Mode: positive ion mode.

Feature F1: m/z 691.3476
strong (>30%): 213.1234 [C10H17N2O3+]
medium (5-30%): 332.1640 287.1424 214.1269 201.1233 [C9H17N2O3+] 173.1286 [C8H17N2O2+] 116.0706 [C5H10NO2+]
weak (<5%): 251.1216 245.1284 [C14H17N2O2+] 104.0529
Tentative composition C33H51N6O8S+. Estimated probability 0.89. It comes off at 3.6 min.

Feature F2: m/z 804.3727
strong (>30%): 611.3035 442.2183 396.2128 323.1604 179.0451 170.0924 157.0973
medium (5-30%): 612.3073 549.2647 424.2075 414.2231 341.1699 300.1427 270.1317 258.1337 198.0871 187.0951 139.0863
Small ions: 170.0924 C7H12N3O2+, 157.0973 C7H13N2O2+. Formula: undetermined. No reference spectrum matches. It comes off at 4.0 min.

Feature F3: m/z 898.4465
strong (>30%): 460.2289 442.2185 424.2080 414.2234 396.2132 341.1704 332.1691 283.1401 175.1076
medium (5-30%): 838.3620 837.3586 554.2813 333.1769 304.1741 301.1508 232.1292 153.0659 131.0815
Small ions: 153.0659 C7H9N2O2+, 131.0815 C5H11N2O2+. Formula: undetermined. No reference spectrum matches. It comes off at 3.8 min.

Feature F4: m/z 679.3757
strong (>30%): 679.3791 [C34H52N6NaO7+ precursor]
medium (5-30%): 532.3105 [C25H43N5NaO6+]
weak (<5%): 666.3809 607.9829 591.8525 565.9987 533.3128 509.0322 447.5377 435.2590 382.1740 290.9887 286.1763 [C13H24N3O4+] 154.0940 133.0860 115.0272
C34H52N6NaO7+; most likely C34H52N6O7 as [M+Na]+. No structure assigned. Estimated probability 0.84. It comes off at 3.6 min.
Possible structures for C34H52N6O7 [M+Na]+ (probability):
CC(C)C(N)C(=O)NC(C(=O)NC(C(=O)N1CCCC1C(=O)N1CCCC1C(=O)NC(Cc1ccccc1)C(=O)O)C(C)C)C(C)C: 0.17
something else: 0.83

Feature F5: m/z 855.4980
strong (>30%): 397.2446 360.1918 [C19H26N3O4+]
medium (5-30%): 496.3131 478.3023 468.3180 395.2655 379.2339 369.2497 361.1951 298.1761 [C14H24N3O4+] 296.1968 [C15H26N3O3+] 263.1391 [C14H19N2O3+] 197.1284 [C10H17N2O2+] 169.1335 [C9H17N2O+]
weak (<5%): 398.2480 280.1655
[M+H]+ of C43H66N8O10; a weak lead is CC(C)C(NC(=O)C(NC(=O)C1CCCN1C(=O)C(N)C(C)O)C(C)C)C(=O)NC(C(=O)N1CCCC1C(=O)N1CCCC1C(=O)NC(Cc1ccccc1)C(=O)O)C(C)C or something close to it. Class: Polypeptides. Estimated probability 0.63. It comes off at 3.7 min.
Possible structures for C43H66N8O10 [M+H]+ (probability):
CC(C)C(NC(=O)C(NC(=O)C1CCCN1C(=O)C(N)C(C)O)C(C)C)C(=O)NC(C(=O)N1CCCC1C(=O)N1CCCC1C(=O)NC(Cc1ccccc1)C(=O)O)C(C)C: 0.63
something else: 0.37

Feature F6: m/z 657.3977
strong (>30%): 360.1919 [C19H26N3O4+]
medium (5-30%): 361.1952 263.1391 [C14H19N2O3+] 199.1440 [C10H19N2O2+] 197.1284 [C10H17N2O2+]
weak (<5%): 459.2594
Likely CC(C)C(N)C(=O)NC(C(=O)NC(C(=O)N1CCCC1C(=O)N1CCCC1C(=O)NC(Cc1ccccc1)C(=O)O)C(C)C)C(C)C or a close isomer (C34H52N6O7, [M+H]+). Estimated probability 0.72. It comes off at 3.7 min.
Possible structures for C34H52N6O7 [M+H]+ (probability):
CC(C)C(N)C(=O)NC(C(=O)NC(C(=O)N1CCCC1C(=O)N1CCCC1C(=O)NC(Cc1ccccc1)C(=O)O)C(C)C)C(C)C: 0.72
something else: 0.28

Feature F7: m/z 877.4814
strong (>30%): 877.4796 [C43H66N8NaO10+ precursor] 833.4531 786.3804
medium (5-30%): 834.4557 816.3795 787.3835 758.3432 757.3417 686.3845 [C32H53N7NaO8+]
weak (<5%): 788.3865 785.3771 730.4116 713.3408 [C39H50N2NaO9+] 529.2550 528.2524 412.1886 411.1852 338.1320
Tentative composition C43H66N8NaO10+. Estimated probability 0.72. It comes off at 3.8 min.

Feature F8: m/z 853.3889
strong (>30%): 460.2292 442.2186 424.2079 414.2238 396.2131 341.1709 [C16H25N2O6+] 333.1769 [C13H25N4O6+] 332.1692 283.1401 175.1078 [C7H15N2O3+] 157.0972 [C7H13N2O2+] 153.0659 [C7H9N2O2+] 131.0816 [C5H11N2O2+]
medium (5-30%): 378.2026 323.1602 [C16H23N2O5+] 304.1743 232.1293 [C9H18N3O4+] 203.1027 [C8H15N2O4+]
Tentative composition C32H57N10O17+. Estimated probability 0.67. It comes off at 3.9 min.
Possible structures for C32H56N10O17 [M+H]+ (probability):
Gramibactin B, CCCCCCCC(=O)NC(C(=O)NC(C(=O)NC(C(=O)NC(CCC[N+]([O-])=NO)C(=O)NCC(=O)NC(CCC[N+]([O-])=NO)C(=O)O)C(C)O)C(C)O)C(O)C(=O)O: 0.16
something else: 0.84

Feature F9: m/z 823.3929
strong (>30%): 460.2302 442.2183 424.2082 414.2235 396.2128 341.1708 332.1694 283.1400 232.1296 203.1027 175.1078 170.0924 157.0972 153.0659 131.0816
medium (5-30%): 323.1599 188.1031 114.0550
Small ions: 170.0924 C7H12N3O2+, 157.0972 C7H13N2O2+, 153.0659 C7H9N2O2+, 131.0816 C5H11N2O2+, 114.0550 C5H8NO2+. Formula: undetermined. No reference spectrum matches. It comes off at 3.9 min.

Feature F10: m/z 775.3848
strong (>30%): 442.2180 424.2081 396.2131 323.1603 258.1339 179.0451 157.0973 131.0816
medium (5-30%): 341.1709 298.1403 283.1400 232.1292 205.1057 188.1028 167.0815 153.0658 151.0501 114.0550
Small ions: 167.0815 C8H11N2O2+, 157.0973 C7H13N2O2+, 153.0658 C7H9N2O2+, 131.0816 C5H11N2O2+, 114.0550 C5H8NO2+. Formula: undetermined. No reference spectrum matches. It comes off at 4.1 min.

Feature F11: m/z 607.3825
strong (>30%): 296.1969 [C15H26N3O3+] 213.1234 [C10H17N2O3+] 197.1284 [C10H17N2O2+]
medium (5-30%): 395.2655 [C20H35N4O4+] 367.2706 297.2003 214.1269 169.1336 [C9H17N2O+] 116.0707 [C5H10NO2+]
weak (<5%): 492.3173 312.1913 [C15H26N3O4+] 265.1546 229.1548 211.1438 183.1490 [C10H19N2O+] 129.1020 [C6H13N2O+]
[M+H]+ of C30H50N6O7; a weak lead is CC(C)C(NC(=O)C1CCCN1)C(=O)NC(C(=O)NC(C(=O)N1CCCC1C(=O)N1CCCC1C(=O)O)C(C)C)C(C)C or something close to it. Class: Polypeptides. Estimated probability 0.65. It comes off at 2.7 min.
Possible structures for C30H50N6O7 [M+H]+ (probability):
CC(C)C(NC(=O)C1CCCN1)C(=O)NC(C(=O)NC(C(=O)N1CCCC1C(=O)N1CCCC1C(=O)O)C(C)C)C(C)C: 0.65
CC(C)C(N)C(=O)N1CCCC1C(=O)NC(C(=O)NC(C(=O)N1CCCC1C(=O)N1CCCC1C(=O)O)C(C)C)C(C)C (in silico): 0.04
something else: 0.31

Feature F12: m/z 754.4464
strong (>30%): 360.1919 [C19H26N3O4+] 296.1969 [C15H26N3O3+]
medium (5-30%): 754.4460 [C39H60N7O8+ precursor] 395.2657 367.2706 361.1951 263.1390 [C14H19N2O3+] 197.1284 [C10H17N2O2+] 169.1336 [C9H17N2O+]
weak (<5%): 492.3186 393.2491
C39H60N7O8+; most likely C39H59N7O8 as [M+H]+. No structure assigned. Estimated probability 0.89. It comes off at 3.8 min.
Possible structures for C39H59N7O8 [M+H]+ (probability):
CC(C)C(N)C(=O)N1CCCC1C(=O)NC(C(=O)NC(C(=O)N1CCCC1C(=O)N1CCCC1C(=O)NC(Cc1ccccc1)C(=O)O)C(C)C)C(C)C (in silico): 0.12
something else: 0.88

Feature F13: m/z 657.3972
strong (>30%): 360.1919 [C19H26N3O4+]
medium (5-30%): 361.1952 263.1391 [C14H19N2O3+] 199.1440 [C10H19N2O2+]
weak (<5%): 459.2605 197.1284 [C10H17N2O2+]
Likely CC(C)C(N)C(=O)NC(C(=O)NC(C(=O)N1CCCC1C(=O)N1CCCC1C(=O)NC(Cc1ccccc1)C(=O)O)C(C)C)C(C)C or a close isomer (C34H52N6O7, [M+H]+). Estimated probability 0.72. It comes off at 3.6 min.
Possible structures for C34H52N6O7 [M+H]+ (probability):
CC(C)C(N)C(=O)NC(C(=O)NC(C(=O)N1CCCC1C(=O)N1CCCC1C(=O)NC(Cc1ccccc1)C(=O)O)C(C)C)C(C)C: 0.72
something else: 0.28

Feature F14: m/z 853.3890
strong (>30%): 460.2291 442.2185 424.2080 414.2231 396.2130 341.1707 [C16H25N2O6+] 333.1767 [C13H25N4O6+] 332.1692 283.1403 [C12H19N4O4+] 157.0971 [C7H13N2O2+] 131.0815 [C5H11N2O2+]
medium (5-30%): 378.2027 301.1500 232.1290 [C9H18N3O4+] 188.1030 [C7H14N3O3+] 175.1079 [C7H15N2O3+] 170.0923 [C7H12N3O2+] 153.0659 [C7H9N2O2+]
Tentative composition C32H57N10O17+. Estimated probability 0.67. It comes off at 4.0 min.
Possible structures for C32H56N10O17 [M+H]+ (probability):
Gramibactin B, CCCCCCCC(=O)NC(C(=O)NC(C(=O)NC(C(=O)NC(CCC[N+]([O-])=NO)C(=O)NCC(=O)NC(CCC[N+]([O-])=NO)C(=O)O)C(C)O)C(C)O)C(O)C(=O)O: 0.16
something else: 0.84

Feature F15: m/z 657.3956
strong (>30%): 360.1919 [C19H26N3O4+] 263.1391 [C14H19N2O3+]
medium (5-30%): 361.1953 199.1441 [C10H19N2O2+]
weak (<5%): 459.2600 197.1284 195.1128
Likely CC(C)C(N)C(=O)NC(C(=O)NC(C(=O)N1CCCC1C(=O)N1CCCC1C(=O)NC(Cc1ccccc1)C(=O)O)C(C)C)C(C)C or a close isomer (C34H52N6O7, [M+H]+). Estimated probability 0.72. It comes off at 3.8 min.
Possible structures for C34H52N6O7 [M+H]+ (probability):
CC(C)C(N)C(=O)NC(C(=O)NC(C(=O)N1CCCC1C(=O)N1CCCC1C(=O)NC(Cc1ccccc1)C(=O)O)C(C)C)C(C)C: 0.72
something else: 0.28

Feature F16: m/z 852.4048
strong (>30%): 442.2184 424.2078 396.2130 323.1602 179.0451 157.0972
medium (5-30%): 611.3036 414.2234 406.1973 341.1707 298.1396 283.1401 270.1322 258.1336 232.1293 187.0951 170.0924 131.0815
Small ions: 170.0924 C7H12N3O2+, 157.0972 C7H13N2O2+, 131.0815 C5H11N2O2+. Formula: undetermined. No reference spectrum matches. It comes off at 4.1 min.

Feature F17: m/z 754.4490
strong (>30%): 360.1920 296.1970 [C15H26N3O3+]
medium (5-30%): 395.2656 367.2704 361.1953 263.1391 [C14H19N2O3+] 197.1284 [C10H17N2O2+] 169.1336 [C9H17N2O+]
weak (<5%): 492.3189 393.2495 297.2007
C39H60N7O8+; most likely C39H59N7O8 as [M+H]+. No structure assigned. Estimated probability 0.88. It comes off at 3.7 min.
Possible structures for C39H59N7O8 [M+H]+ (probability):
CC(C)C(N)C(=O)N1CCCC1C(=O)NC(C(=O)NC(C(=O)N1CCCC1C(=O)N1CCCC1C(=O)NC(Cc1ccccc1)C(=O)O)C(C)C)C(C)C (in silico): 0.12
something else: 0.88

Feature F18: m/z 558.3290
strong (>30%): 360.1920 [C19H26N3O4+] 263.1392 [C14H19N2O3+]
medium (5-30%): 361.1953
weak (<5%): 264.1427 199.1438 195.1128
Likely CC(C)C(N)C(=O)NC(C(=O)N1CCCC1C(=O)N1CCCC1C(=O)NC(Cc1ccccc1)C(=O)O)C(C)C or a close isomer (C29H43N5O6, [M+H]+). Estimated probability 0.78. It comes off at 3.2 min.
Possible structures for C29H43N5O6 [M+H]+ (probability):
CC(C)C(N)C(=O)NC(C(=O)N1CCCC1C(=O)N1CCCC1C(=O)NC(Cc1ccccc1)C(=O)O)C(C)C: 0.78
something else: 0.22

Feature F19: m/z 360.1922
strong (>30%): 245.1285 [C14H17N2O2+] 217.1336 [C13H17N2O+] 213.1234 [C10H17N2O3+] 118.0862 [C5H12NO2+]
medium (5-30%): 360.1917 [C19H26N3O4+ precursor] 263.1391 [C14H19N2O3+ loss of C5H7NO] 218.1371 215.1390 [C10H19N2O3+] 201.1233 [C9H17N2O3+] 197.1284 [C10H17N2O2+] 120.0807 [C8H10N+] 116.0706 [C5H10NO2+]
weak (<5%): 246.1320 225.1232 [C11H17N2O3+] 214.1268 201.1026 198.1318 119.0895
[M+H]+ of C19H25N3O4; a weak lead is Pro-Phe-Pro, O=C(NC(Cc1ccccc1)C(=O)N1CCCC1C(=O)O)C1CCCN1 or something close to it. Estimated probability 0.51. It comes off at 2.7 min.
Possible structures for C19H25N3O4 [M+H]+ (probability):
Pro-Phe-Pro, O=C(NC(Cc1ccccc1)C(=O)N1CCCC1C(=O)O)C1CCCN1: 0.28
Phe-Pro-Pro, NC(Cc1ccccc1)C(=O)N1CCCC1C(=O)N1CCCC1C(=O)O: 0.22
something else: 0.50

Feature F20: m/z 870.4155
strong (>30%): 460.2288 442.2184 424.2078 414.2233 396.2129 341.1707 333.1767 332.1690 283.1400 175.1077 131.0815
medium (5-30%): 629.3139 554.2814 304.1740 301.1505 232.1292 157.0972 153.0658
Small ions: 157.0972 C7H13N2O2+, 153.0658 C7H9N2O2+, 131.0815 C5H11N2O2+. Formula: undetermined. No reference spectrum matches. It comes off at 3.8 min.

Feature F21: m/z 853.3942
strong (>30%): 443.2218 442.2184 424.2077 396.2130 [C19H30N3O6+] 341.1707 [C16H25N2O6+] 323.1602 [C16H23N2O5+] 283.1401 258.1335 [C12H20NO5+] 179.0451 [C8H7N2O3+] 157.0972 [C7H13N2O2+]
medium (5-30%): 425.2111 414.2232 397.2165 324.1639 298.1396 [C13H20N3O5+] 232.1292 [C9H18N3O4+] 170.0924 [C7H12N3O2+] 131.0815 [C5H11N2O2+]
Tentative composition C32H57N10O17+. Estimated probability 0.67. It comes off at 4.0 min.
Possible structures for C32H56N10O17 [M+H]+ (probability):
Gramibactin B, CCCCCCCC(=O)NC(C(=O)NC(C(=O)NC(C(=O)NC(CCC[N+]([O-])=NO)C(=O)NCC(=O)NC(CCC[N+]([O-])=NO)C(=O)O)C(C)O)C(C)O)C(O)C(=O)O: 0.15
something else: 0.85

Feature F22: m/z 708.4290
strong (>30%): 496.3130 [C24H42N5O6+] 478.3027 397.2447 298.1762 [C14H24N3O4+] 296.1969 [C15H26N3O3+] 213.1234 [C10H17N2O3+]
medium (5-30%): 497.3159 468.3182 398.2479 395.2657 379.2343 369.2498 280.1655 [C14H22N3O3+] 214.1268 199.1076 [C9H15N2O3+] 197.1284 [C10H17N2O2+] 169.1337 [C9H17N2O+] 116.0706 [C5H10NO2+]
Likely CC(C)C(NC(=O)C(NC(=O)C1CCCN1C(=O)C(N)C(C)O)C(C)C)C(=O)NC(C(=O)N1CCCC1C(=O)N1CCCC1C(=O)O)C(C)C or a close isomer (C34H57N7O9, [M+H]+). Estimated probability 0.80. It comes off at 2.7 min.
Possible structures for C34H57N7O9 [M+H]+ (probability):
CC(C)C(NC(=O)C(NC(=O)C1CCCN1C(=O)C(N)C(C)O)C(C)C)C(=O)NC(C(=O)N1CCCC1C(=O)N1CCCC1C(=O)O)C(C)C: 0.80
something else: 0.20

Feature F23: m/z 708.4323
strong (>30%): 496.3130 [C24H42N5O6+] 478.3024 397.2447 298.1762 [C14H24N3O4+] 296.1969 [C15H26N3O3+] 213.1234 [C10H17N2O3+] 197.1284 [C10H17N2O2+]
medium (5-30%): 497.3163 468.3183 398.2481 395.2658 379.2342 369.2500 312.1921 280.1653 [C14H22N3O3+] 199.1076 [C9H15N2O3+] 169.1335 [C9H17N2O+] 116.0706 [C5H10NO2+]
Likely CC(C)C(NC(=O)C(NC(=O)C1CCCN1C(=O)C(N)C(C)O)C(C)C)C(=O)NC(C(=O)N1CCCC1C(=O)N1CCCC1C(=O)O)C(C)C or a close isomer (C34H57N7O9, [M+H]+). Estimated probability 0.80. It comes off at 2.8 min.
Possible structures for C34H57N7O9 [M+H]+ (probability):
CC(C)C(NC(=O)C(NC(=O)C1CCCN1C(=O)C(N)C(C)O)C(C)C)C(=O)NC(C(=O)N1CCCC1C(=O)N1CCCC1C(=O)O)C(C)C: 0.80
something else: 0.20

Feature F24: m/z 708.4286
strong (>30%): 496.3130 [C24H42N5O6+] 478.3029 397.2447 298.1761 [C14H24N3O4+] 296.1970 [C15H26N3O3+] 213.1234 [C10H17N2O3+]
medium (5-30%): 497.3171 479.3068 468.3182 398.2472 395.2654 379.2340 369.2498 367.2703 280.1656 [C14H22N3O3+] 197.1284 [C10H17N2O2+] 169.1334 [C9H17N2O+] 116.0705 [C5H10NO2+]
Likely CC(C)C(NC(=O)C(NC(=O)C1CCCN1C(=O)C(N)C(C)O)C(C)C)C(=O)NC(C(=O)N1CCCC1C(=O)N1CCCC1C(=O)O)C(C)C or a close isomer (C34H57N7O9, [M+H]+). Estimated probability 0.80. It comes off at 2.8 min.
Possible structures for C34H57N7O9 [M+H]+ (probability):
CC(C)C(NC(=O)C(NC(=O)C1CCCN1C(=O)C(N)C(C)O)C(C)C)C(=O)NC(C(=O)N1CCCC1C(=O)N1CCCC1C(=O)O)C(C)C: 0.80
something else: 0.20

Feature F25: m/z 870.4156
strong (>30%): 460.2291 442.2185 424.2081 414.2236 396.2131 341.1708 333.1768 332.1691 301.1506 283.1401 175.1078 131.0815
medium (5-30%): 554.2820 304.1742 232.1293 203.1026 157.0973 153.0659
Small ions: 157.0973 C7H13N2O2+, 153.0659 C7H9N2O2+, 131.0815 C5H11N2O2+. Formula: undetermined. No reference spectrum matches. It comes off at 3.9 min.

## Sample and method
Organism or sample type: Paraburkholderia sp. GV052
MS platform: Q Exactive
Preparation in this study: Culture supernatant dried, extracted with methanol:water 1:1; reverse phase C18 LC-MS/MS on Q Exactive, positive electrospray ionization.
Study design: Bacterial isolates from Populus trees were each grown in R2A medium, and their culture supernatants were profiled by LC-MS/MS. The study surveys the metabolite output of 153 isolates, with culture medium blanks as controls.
Material: culture supernatant
Medium: R2A
Extract: methanol-water (1:1)
Method: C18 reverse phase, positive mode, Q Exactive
Strain: Paraburkholderia sp. GV052
Project: Populus trees 153 microbial isolates
Keywords: Populus tree, Plant-microbiome
